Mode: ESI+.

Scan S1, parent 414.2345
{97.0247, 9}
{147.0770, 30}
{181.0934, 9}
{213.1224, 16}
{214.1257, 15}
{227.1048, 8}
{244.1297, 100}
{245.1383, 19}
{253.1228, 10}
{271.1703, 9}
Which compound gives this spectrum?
C18H32N5O6+; most likely C18H31N5O6 as [M+H]+. No structure assigned. This scan alone may not settle the call. tR 1.8 min.
Annotated peaks: 147.0770: C5H11N2O3+ | 181.0934: C4H13N4O4+ | 213.1224: C10H17N2O3+ | 244.1297: C10H18N3O4+ | 245.1383: C12H21O5+

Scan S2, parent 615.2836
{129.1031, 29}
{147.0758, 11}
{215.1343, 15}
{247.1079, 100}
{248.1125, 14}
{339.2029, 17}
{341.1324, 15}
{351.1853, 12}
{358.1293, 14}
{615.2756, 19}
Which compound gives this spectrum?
C26H43N6O9S+; most likely C26H42N6O9S as [M+H]+. No structure assigned. Class: Polypeptides. This scan alone may not settle the call. tR 2.0 min.
Structure candidates for C26H42N6O9S [M+H]+, most likely first: 19% CSCCC(NC(=O)C1CCCN1C(=O)C(CCC(=O)O)NC(=O)C(CCCCN)NC(=O)C1CCC(=O)N1)C(=O)O (in silico) | 81% other
Annotated peaks: 129.1031: C6H13N2O+ | 147.0758: C5H11N2O3+ | 247.1079: C13H15N2O3+ | 615.2756: C26H43N6O9S+ precursor

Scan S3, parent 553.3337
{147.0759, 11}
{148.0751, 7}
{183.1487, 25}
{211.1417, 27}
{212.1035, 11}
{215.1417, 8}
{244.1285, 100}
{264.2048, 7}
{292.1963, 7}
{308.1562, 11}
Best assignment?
Best ion formula, uncertain: C26H45N6O7+. tR 2.1 min.
Structure candidates for C26H44N6O7 [M+H]+, most likely first: 21% CC(C)CC(N)C(=O)N1CCCC1C(=O)NC(C(=O)N1CCCC1C(=O)NC(CCC(N)=O)C(=O)O)C(C)C | 79% other
Annotated peaks: 147.0759: C5H11N2O3+ | 148.0751: C9H10NO+ | 183.1487: C10H19N2O+ | 212.1035: C9H14N3O3+ | 215.1417: C15H19O+ | 244.1285: C10H18N3O4+ | 292.1963: C11H26N5O4+ | 308.1562: C10H22N5O6+

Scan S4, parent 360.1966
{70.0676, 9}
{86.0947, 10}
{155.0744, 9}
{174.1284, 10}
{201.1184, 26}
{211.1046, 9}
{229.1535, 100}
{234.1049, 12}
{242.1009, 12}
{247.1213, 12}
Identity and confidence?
Best ion formula, uncertain: C16H30N3O4S+. This scan alone may not settle the call. tR 2.1 min.
Structure candidates for C16H29N3O4S [M+H]+, most likely first: 13% Met-Pro-Ile, CCC(C)C(NC(=O)C1CCCN1C(=O)C(N)CCSC)C(=O)O | 9% CSCCC(N)C(=O)N1CCC(C(=O)NC(C(=O)O)C(C)C)CC1 | 8% Met-Pro-Leu, CSCCC(N)C(=O)N1CCCC1C(=O)NC(CC(C)C)C(=O)O | 70% other
Annotated peaks: 86.0947: C5H12N+ | 174.1284: C12H16N+ | 229.1535: C11H21N2O3+ | 242.1009: C15H16NS+

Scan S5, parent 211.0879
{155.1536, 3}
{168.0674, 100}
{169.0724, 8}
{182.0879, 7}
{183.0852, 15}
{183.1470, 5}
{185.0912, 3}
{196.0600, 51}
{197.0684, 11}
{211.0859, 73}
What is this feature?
Likely Pyocyanin, C[n+]1c2ccccc2nc2c([O-])cccc21 (C13H10N2O, [M+H]+). This scan alone may not settle the call. tR 1.7 min.
Structure candidates for C13H10N2O [M+H]+, most likely first: 83% Pyocyanin, C[n+]1c2ccccc2nc2c([O-])cccc21 | 17% other

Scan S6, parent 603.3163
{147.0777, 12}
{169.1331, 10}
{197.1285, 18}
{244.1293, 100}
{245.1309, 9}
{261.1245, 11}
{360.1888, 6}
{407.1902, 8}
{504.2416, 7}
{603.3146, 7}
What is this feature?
Tentatively CC(C)C(N)C(=O)N1CCCC1C(=O)NC(Cc1ccc(O)cc1)C(=O)N1CCCC1C(=O)NC(CCC(N)=O)C(=O)O or a related isomer (C29H42N6O8, [M+H]+). This scan alone may not settle the call. tR 2.1 min.
Structure candidates for C29H42N6O8 [M+H]+, most likely first: 53% CC(C)C(N)C(=O)N1CCCC1C(=O)NC(Cc1ccc(O)cc1)C(=O)N1CCCC1C(=O)NC(CCC(N)=O)C(=O)O | 47% other
Annotated peaks: 147.0777: C5H11N2O3+ | 169.1331: C9H17N2O+ | 197.1285: C10H17N2O2+ | 244.1293: C10H18N3O4+ | 504.2416: C24H34N5O7+ (loss of C5H9NO) | 603.3146: C29H43N6O8+ precursor

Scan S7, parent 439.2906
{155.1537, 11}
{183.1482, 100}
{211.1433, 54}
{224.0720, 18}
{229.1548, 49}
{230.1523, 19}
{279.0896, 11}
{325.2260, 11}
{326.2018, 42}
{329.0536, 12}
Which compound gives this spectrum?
C22H39N4O5+; most likely C22H38N4O5 as [M+H]+. No structure assigned. This scan alone may not settle the call. tR 2.1 min.
Structure candidates for C22H38N4O5 [M+H]+, most likely first: 6% CCC(C)C(N)C(=O)N1CCCC1C(=O)NC(CC(C)C)C(=O)N1CCCC1C(=O)O (in silico) | 5% CC(C)CC(N)C(=O)N1CCCC1C(=O)NC(CC(C)C)C(=O)N1CCCC1C(=O)O (in silico) | 3% CCC(C)C(NC(=O)C1CCCN1C(=O)C(N)CC(C)C)C(=O)N1CCCC1C(=O)O (in silico) | 86% other
Annotated peaks: 155.1537: C9H19N2+ | 183.1482: C10H19N2O+ | 211.1433: C11H19N2O2+ | 224.0720: C14H10NO2+ | 229.1548: C11H21N2O3+

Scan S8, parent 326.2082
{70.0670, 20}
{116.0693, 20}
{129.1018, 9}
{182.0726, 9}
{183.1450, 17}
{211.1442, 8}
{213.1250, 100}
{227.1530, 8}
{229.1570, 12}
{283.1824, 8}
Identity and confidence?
C16H28N3O4+; most likely C16H27N3O4 as [M+H]+. No structure assigned. tR 1.9 min.
Structure candidates for C16H27N3O4 [M+H]+, most likely first: 31% Ile-Pro-Pro, CCC(C)C(N)C(=O)N1CCCC1C(=O)N1CCCC1C(=O)O | 30% Leu-Pro-Pro, CC(C)CC(N)C(=O)N1CCCC1C(=O)N1CCCC1C(=O)O | 4% Pro-Ile-Pro, CCC(C)C(NC(=O)C1CCCN1)C(=O)N1CCCC1C(=O)O | 35% other
Annotated peaks: 70.0670: C4H8N+ | 116.0693: C5H10NO2+ | 129.1018: C6H13N2O+ | 211.1442: C11H19N2O2+ | 227.1530: C15H19N2+ (loss of CH9NO4)

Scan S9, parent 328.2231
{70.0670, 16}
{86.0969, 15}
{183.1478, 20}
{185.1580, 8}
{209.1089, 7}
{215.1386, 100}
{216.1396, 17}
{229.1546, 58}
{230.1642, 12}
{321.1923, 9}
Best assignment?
Tentatively CCC(C)C(NC(=O)C1CCCN1C(=O)C(N)C(C)C)C(=O)O or a related isomer (C16H29N3O4, [M+H]+). tR 2.1 min.
Structure candidates for C16H29N3O4 [M+H]+, most likely first: 30% Ile-Pro-Val, CCC(C)C(N)C(=O)N1CCCC1C(=O)NC(C(=O)O)C(C)C | 11% Diprotin B, CC(C)CC(NC(=O)C1CCCN1C(=O)C(N)C(C)C)C(=O)O | 7% Leu-Pro-Val, CC(C)CC(N)C(=O)N1CCCC1C(=O)NC(C(=O)O)C(C)C | 5% CCC(C)C(NC(=O)C1CCCN1C(=O)C(N)C(C)C)C(=O)O | 47% other
Annotated peaks: 70.0670: C4H8N+ | 86.0969: C5H12N+ | 183.1478: C10H19N2O+ | 215.1386: C10H19N2O3+ | 229.1546: C11H21N2O3+ (loss of C5H9NO) | 230.1642: C14H20N3+ (loss of C2H10O4)

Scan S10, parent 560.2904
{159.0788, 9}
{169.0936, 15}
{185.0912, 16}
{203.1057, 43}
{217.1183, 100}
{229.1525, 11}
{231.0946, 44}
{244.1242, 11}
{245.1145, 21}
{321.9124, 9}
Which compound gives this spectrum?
C24H42N5O10+; most likely C24H41N5O10 as [M+H]+. No structure assigned. Class: Polypeptides. This scan alone may not settle the call. tR 2.1 min.
Structure candidates for C24H41N5O10 [M+H]+, most likely first: 11% CCC(C)C(NC(=O)C(CCC(=O)O)NC(=O)C(N)C(C)O)C(=O)N1CCCC1C(=O)NC(C(=O)O)C(C)O (in silico) | 7% CC(C)CC(NC(=O)C(CCC(=O)O)NC(=O)C(N)C(C)O)C(=O)N1CCCC1C(=O)NC(C(=O)O)C(C)O (in silico) | 82% other
Annotated peaks: 185.0912: C8H13N2O3+ | 203.1057: C13H15O2+ | 217.1183: C9H17N2O4+ | 229.1525: C11H21N2O3+ | 231.0946: C4H15N4O7+ | 244.1242: C5H18N5O6+

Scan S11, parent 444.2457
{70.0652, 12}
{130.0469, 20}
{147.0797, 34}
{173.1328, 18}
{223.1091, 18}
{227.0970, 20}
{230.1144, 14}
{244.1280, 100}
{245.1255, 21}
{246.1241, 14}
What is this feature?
C19H34N5O7+; most likely C19H33N5O7 as [M+H]+. No structure assigned. This scan alone may not settle the call. tR 1.9 min.
Structure candidates for C19H33N5O7 [M+H]+, most likely first: 6% CC(C)C(NC(=O)C(N)C(C)O)C(=O)N1CCCC1C(=O)NC(CCC(N)=O)C(=O)O (in silico) | 4% CCC(C)C(NC(=O)C(N)CO)C(=O)N1CCCC1C(=O)NC(CCC(N)=O)C(=O)O (in silico) | 90% other
Annotated peaks: 70.0652: C4H8N+ | 147.0797: C10H11O+ | 173.1328: C13H17+ | 227.0970: C5H15N4O6+ | 230.1144: C9H16N3O4+ | 245.1255: C9H17N4O4+

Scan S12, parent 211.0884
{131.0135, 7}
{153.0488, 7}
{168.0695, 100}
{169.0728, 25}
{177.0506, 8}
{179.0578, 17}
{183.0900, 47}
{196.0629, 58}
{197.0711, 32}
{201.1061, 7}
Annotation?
Likely Pyocyanin, C[n+]1c2ccccc2nc2c([O-])cccc21 (C13H10N2O, [M+H]+). tR 1.7 min.
Structure candidates for C13H10N2O [M+H]+, most likely first: 88% Pyocyanin, C[n+]1c2ccccc2nc2c([O-])cccc21 | 12% other
Annotated peaks: 183.0900: C12H11N2+ (loss of CO) | 197.0711: C12H9N2O+ (loss of CH2)

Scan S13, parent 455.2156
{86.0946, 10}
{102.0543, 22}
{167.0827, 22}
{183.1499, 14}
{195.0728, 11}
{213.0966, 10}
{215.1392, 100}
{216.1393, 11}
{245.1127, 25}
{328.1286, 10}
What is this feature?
C20H31N4O8+; most likely C20H30N4O8 as [M+H]+. No structure assigned. This scan alone may not settle the call. tR 2.0 min.
Structure candidates for C20H30N4O8 [M+H]+, most likely first: 18% CC(C)C(NC(=O)C1CCCN1C(=O)C(CCC(=O)O)NC(=O)C1CCC(=O)N1)C(=O)O (in silico) | 82% other
Annotated peaks: 86.0946: C5H12N+ | 102.0543: C4H8NO2+ | 167.0827: C8H11N2O2+ | 183.1499: C10H19N2O+ | 195.0728: C4H11N4O5+ | 215.1392: C10H19N2O3+ | 216.1393: C14H18NO+ | 245.1127: C10H17N2O5+ | 328.1286: C17H18N3O4+

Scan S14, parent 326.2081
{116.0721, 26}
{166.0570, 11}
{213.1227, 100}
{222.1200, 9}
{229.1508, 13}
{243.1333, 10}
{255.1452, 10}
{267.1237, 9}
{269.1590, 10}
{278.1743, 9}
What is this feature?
Best ion formula, uncertain: C16H28N3O4+. tR 1.9 min.
Structure candidates for C16H27N3O4 [M+H]+, most likely first: 38% Ile-Pro-Pro, CCC(C)C(N)C(=O)N1CCCC1C(=O)N1CCCC1C(=O)O | 11% Leu-Pro-Pro, CC(C)CC(N)C(=O)N1CCCC1C(=O)N1CCCC1C(=O)O | 51% other
Annotated peaks: 116.0721: C5H10NO2+ | 213.1227: C10H17N2O3+ | 243.1333: C11H19N2O4+ (loss of C5H9N)

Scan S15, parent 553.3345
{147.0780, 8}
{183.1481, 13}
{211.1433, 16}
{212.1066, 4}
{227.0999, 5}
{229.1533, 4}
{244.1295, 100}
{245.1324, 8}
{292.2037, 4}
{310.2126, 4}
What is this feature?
Tentatively CC(C)CC(N)C(=O)N1CCCC1C(=O)NC(C(=O)N1CCCC1C(=O)NC(CCC(N)=O)C(=O)O)C(C)C or a related isomer (C26H44N6O7, [M+H]+). tR 2.1 min.
Structure candidates for C26H44N6O7 [M+H]+, most likely first: 51% CC(C)CC(N)C(=O)N1CCCC1C(=O)NC(C(=O)N1CCCC1C(=O)NC(CCC(N)=O)C(=O)O)C(C)C | 7% CCC(C)C(N)C(=O)N1CCCC1C(=O)NC(C(=O)N1CCCC1C(=O)NC(CCC(N)=O)C(=O)O)C(C)C (in silico) | 42% other
Annotated peaks: 147.0780: C5H11N2O3+ | 183.1481: C10H19N2O+ | 211.1433: C11H19N2O2+ | 229.1533: C11H21N2O3+ | 244.1295: C10H18N3O4+

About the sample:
Organism or sample type: Pseudomonas aeruginosa
MS platform: microTOF LC
Sample: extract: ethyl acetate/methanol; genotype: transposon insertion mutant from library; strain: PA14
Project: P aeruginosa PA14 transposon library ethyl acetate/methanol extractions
Tags: proteomics
